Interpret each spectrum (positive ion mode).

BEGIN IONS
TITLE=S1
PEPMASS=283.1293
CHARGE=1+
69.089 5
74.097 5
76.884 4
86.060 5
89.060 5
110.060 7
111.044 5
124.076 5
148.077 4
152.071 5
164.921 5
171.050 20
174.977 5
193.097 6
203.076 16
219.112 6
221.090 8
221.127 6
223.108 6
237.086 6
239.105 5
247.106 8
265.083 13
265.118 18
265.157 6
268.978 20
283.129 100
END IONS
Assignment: Best ion formula, uncertain: C13H19N2O5+. A better scan would help confirm this. Eluted at 1.1 min.

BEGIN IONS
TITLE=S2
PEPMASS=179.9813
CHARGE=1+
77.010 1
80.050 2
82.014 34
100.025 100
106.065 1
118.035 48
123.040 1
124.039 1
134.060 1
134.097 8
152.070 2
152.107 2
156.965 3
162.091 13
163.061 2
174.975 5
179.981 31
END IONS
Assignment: Mass differences fit SO3 to 100.025. Eluted at 1.0 min.

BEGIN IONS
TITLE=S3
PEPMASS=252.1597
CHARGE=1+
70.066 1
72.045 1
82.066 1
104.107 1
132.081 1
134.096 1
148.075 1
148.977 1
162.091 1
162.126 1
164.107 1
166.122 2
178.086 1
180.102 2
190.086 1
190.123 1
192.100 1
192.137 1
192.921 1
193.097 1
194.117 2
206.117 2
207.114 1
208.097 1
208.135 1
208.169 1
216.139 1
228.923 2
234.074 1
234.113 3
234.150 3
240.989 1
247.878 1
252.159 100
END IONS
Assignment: Best ion formula, uncertain: C14H22NO3+. Eluted at 0.9 min.
Peak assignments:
m/z 70.066 C4H8N+
m/z 72.045 C3H6NO+
m/z 82.066 C5H8N+
m/z 104.107 C5H14NO+
m/z 132.081 C9H10N+
m/z 134.096 C9H12N+
m/z 164.107 C10H14NO+ (loss of C4H8O2)
m/z 166.122 C10H16NO+ (loss of C4H6O2)
m/z 180.102 C10H14NO2+ (loss of C4H8O)
m/z 190.086 C11H12NO2+ (loss of C3H10O)
m/z 190.123 C12H16NO+ (loss of C2H6O2)
m/z 206.117 C12H16NO2+ (loss of C2H6O)
m/z 208.097 C11H14NO3+ (loss of C3H8)
m/z 208.135 C12H18NO2+ (loss of C2H4O)
m/z 216.139 C14H18NO+ (loss of 2 H2O)
m/z 234.150 C14H20NO2+ (loss of H2O)
m/z 252.159 precursor

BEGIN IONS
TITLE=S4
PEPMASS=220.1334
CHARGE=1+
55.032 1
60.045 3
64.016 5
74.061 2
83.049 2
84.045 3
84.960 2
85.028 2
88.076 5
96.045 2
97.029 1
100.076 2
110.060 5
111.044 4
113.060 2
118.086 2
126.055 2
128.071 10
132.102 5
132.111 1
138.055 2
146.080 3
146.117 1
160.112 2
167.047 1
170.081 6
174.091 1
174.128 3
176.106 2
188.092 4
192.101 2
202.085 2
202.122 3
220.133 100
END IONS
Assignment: Ion C13H18NO2+, likely [M+H]+ of C13H17NO2; structure open. Eluted at 1.0 min.
Peak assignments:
m/z 60.045 C2H6NO+
m/z 74.061 C3H8NO+
m/z 83.049 C5H7O+
m/z 84.045 C4H6NO+
m/z 85.028 C4H5O2+
m/z 88.076 C4H10NO+
m/z 96.045 C5H6NO+
m/z 97.029 C5H5O2+
m/z 100.076 C5H10NO+
m/z 110.060 C6H8NO+
m/z 111.044 C6H7O2+
m/z 113.060 C6H9O2+
m/z 118.086 C5H12NO2+
m/z 126.055 C6H8NO2+ (loss of C7H10)
m/z 128.071 C6H10NO2+ (loss of C7H8)
m/z 132.102 C6H14NO2+ (loss of C7H4)
m/z 138.055 C7H8NO2+ (loss of C6H10)
m/z 160.112 C11H14N+ (loss of C2H4O2)
m/z 174.091 C11H12NO+ (loss of C2H6O)
m/z 174.128 C12H16N+ (loss of CH2O2)
m/z 220.133 precursor

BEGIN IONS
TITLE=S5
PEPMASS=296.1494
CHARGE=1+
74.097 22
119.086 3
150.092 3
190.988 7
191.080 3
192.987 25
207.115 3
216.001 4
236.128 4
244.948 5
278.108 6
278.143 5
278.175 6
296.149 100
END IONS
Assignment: Ion formula C15H22NO5+; adduct and structure open. Another ion of the same compound would help confirm this. Eluted at 1.0 min.

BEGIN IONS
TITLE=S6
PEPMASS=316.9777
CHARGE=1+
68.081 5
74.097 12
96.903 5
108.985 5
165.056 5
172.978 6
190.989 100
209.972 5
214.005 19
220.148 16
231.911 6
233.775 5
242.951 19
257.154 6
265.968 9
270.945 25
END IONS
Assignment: Reads as inorganic or metal-containing ion. Eluted at 1.1 min.

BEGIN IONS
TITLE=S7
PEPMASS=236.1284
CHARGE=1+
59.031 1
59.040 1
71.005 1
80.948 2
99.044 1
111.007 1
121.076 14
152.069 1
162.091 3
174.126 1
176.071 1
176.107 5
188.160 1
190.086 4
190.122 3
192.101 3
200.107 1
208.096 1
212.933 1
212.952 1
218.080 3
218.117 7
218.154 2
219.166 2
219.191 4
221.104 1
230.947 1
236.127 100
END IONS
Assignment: Ion formula C13H18NO3+; adduct and structure open. A better scan would help confirm this. Eluted at 1.0 min.

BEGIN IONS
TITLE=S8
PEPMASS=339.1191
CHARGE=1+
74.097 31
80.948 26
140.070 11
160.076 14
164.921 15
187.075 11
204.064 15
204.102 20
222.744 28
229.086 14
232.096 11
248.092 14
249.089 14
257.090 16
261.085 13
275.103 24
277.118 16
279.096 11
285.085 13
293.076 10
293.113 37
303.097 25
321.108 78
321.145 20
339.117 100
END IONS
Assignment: Best ion formula, uncertain: C15H19N2O7+. A better scan would help confirm this. Eluted at 1.0 min.

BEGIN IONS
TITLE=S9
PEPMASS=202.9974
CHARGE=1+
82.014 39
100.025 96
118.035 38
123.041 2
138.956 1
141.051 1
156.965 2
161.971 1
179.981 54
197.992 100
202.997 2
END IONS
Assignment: Probably not a sample metabolite as such: magnesium adduct ion, MgC4H7N2O4S+. Eluted at 1.0 min.

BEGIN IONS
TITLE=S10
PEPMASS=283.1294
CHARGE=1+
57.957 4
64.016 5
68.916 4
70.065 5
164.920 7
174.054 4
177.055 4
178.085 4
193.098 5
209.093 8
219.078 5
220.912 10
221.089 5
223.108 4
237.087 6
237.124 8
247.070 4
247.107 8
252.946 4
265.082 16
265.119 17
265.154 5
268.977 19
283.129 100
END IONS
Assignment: Best ion formula, uncertain: C13H19N2O5+. A better scan would help confirm this. Eluted at 1.0 min.

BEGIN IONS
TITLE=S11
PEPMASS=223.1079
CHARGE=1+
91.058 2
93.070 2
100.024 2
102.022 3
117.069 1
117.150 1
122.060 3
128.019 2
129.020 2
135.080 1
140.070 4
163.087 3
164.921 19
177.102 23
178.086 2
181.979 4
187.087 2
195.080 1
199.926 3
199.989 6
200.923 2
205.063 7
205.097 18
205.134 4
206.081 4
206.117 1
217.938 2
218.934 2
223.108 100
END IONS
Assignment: Best ion formula, uncertain: C11H15N2O3+. Eluted at 1.1 min.
Peak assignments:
m/z 93.070 C7H9+
m/z 117.069 C9H9+
m/z 122.060 C7H8NO+
m/z 135.080 C9H11O+ (loss of C2H4N2O2)
m/z 140.070 C7H10NO2+ (loss of C4H5NO)
m/z 163.087 C9H11N2O+ (loss of C2H4O2)
m/z 177.102 C10H13N2O+ (loss of CH2O2)
m/z 178.086 C10H12NO2+ (loss of CH3NO)
m/z 187.087 C11H11N2O+ (loss of 2 H2O)
m/z 205.097 C11H13N2O2+ (loss of H2O)
m/z 206.081 C11H12NO3+ (loss of NH3)
m/z 223.108 precursor

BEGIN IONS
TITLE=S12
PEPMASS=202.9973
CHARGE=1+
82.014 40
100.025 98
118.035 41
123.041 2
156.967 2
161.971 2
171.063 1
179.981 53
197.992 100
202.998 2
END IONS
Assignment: Probably not a sample metabolite as such: magnesium adduct ion, MgC4H7N2O4S+. Eluted at 1.0 min.

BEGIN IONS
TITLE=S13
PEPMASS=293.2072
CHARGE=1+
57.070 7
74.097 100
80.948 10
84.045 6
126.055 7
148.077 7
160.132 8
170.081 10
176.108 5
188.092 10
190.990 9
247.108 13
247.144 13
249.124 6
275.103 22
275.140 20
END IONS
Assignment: Fragments with one fitting formula: 84.045 C4H6NO+, 74.097 C4H12N+, 57.070 C4H9+. Ranked ion formulas (unconfirmed): C13H29N2O5+ 0.13. Eluted at 1.1 min.

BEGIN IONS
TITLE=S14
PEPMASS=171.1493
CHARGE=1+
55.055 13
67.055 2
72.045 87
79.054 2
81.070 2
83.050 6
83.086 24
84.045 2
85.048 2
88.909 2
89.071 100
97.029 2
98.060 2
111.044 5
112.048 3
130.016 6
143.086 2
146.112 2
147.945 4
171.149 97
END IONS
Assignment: Ion C9H19N2O+, likely [M+H]+ of C9H18N2O; structure open. Eluted at 1.0 min.
Peak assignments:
m/z 55.055 C4H7+
m/z 72.045 C3H6NO+ (loss of C6H13N)
m/z 83.050 C5H7O+ (loss of C4H12N2)
m/z 83.086 C6H11+ (loss of C3H8N2O)
m/z 89.071 C3H9N2O+ (loss of C6H10)
m/z 171.149 precursor
Possible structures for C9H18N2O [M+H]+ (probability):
14% 3-Cyclohexyl-1,1-dimethylurea, CN(C)C(=O)NC1CCCCC1
86% not listed

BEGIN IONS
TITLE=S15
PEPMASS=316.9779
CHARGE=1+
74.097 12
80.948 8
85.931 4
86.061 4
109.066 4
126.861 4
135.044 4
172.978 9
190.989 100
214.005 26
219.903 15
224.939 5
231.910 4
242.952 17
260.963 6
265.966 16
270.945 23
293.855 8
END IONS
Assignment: Reads as inorganic or metal-containing ion. Eluted at 1.0 min.

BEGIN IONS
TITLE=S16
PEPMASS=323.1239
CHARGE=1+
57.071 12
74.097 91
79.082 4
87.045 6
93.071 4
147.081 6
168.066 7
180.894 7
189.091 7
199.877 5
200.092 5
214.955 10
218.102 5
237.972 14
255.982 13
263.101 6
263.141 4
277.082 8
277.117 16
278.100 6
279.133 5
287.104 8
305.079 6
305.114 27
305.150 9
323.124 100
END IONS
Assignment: Ion formula C15H19N2O6+; adduct and structure open. A better scan would help confirm this. Eluted at 1.0 min.
Peak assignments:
m/z 57.071 C4H9+
m/z 74.097 C4H12N+
m/z 87.045 C4H7O2+
m/z 93.071 C7H9+
m/z 147.081 C10H11O+
m/z 168.066 C8H10NO3+
m/z 189.091 C12H13O2+
m/z 200.092 C9H14NO4+
m/z 218.102 C9H16NO5+
m/z 277.082 C13H13N2O5+ (loss of C2H6O)
m/z 287.104 C15H15N2O4+ (loss of 2 H2O)
m/z 305.114 C15H17N2O5+ (loss of H2O)
m/z 323.124 precursor

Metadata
Source given for the study: environmental samples
Acquired on: Q Exactive
Preparation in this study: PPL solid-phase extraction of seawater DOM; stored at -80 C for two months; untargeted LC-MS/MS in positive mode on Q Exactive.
Setting: CTD cast seawater
Method: LC-MS/MS positive mode, Q Exactive
Material: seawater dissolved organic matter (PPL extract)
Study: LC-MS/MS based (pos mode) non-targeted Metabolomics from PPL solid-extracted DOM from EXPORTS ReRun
Keywords: dom, EXPORTS, Marine Metabolomics
